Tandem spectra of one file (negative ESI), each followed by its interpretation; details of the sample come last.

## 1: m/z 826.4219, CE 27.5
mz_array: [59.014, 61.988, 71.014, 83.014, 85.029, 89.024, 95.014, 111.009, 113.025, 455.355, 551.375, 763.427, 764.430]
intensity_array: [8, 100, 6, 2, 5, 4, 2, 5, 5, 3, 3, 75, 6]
label: ["C2H3O2-", null, "C3H3O2-", null, "C4H5O2-", "C3H5O3-", null, "C5H3O3-", "C5H5O3-", null, null, null, null]
Assignment: Ion formula probably C41H64NO16-. Estimated probability 0.51.

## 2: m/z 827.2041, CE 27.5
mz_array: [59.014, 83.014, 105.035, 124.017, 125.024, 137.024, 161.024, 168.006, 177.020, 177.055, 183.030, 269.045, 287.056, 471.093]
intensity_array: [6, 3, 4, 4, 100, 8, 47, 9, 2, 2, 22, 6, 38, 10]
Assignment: By mass alone: 125.024 C6H5O3-, 59.014 C2H3O2-.

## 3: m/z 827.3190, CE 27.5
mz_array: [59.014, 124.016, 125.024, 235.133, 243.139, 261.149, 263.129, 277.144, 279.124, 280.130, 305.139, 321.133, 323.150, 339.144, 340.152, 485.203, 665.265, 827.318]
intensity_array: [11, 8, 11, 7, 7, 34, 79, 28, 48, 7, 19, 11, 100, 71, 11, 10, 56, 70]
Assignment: Neutral losses: C6H10O5 to 665.265. By mass alone: 125.024 C6H5O3-, 59.014 C2H3O2-.

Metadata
Organism listed for the study: Ardisia japonica
Acquired on: Q Exactive
Title: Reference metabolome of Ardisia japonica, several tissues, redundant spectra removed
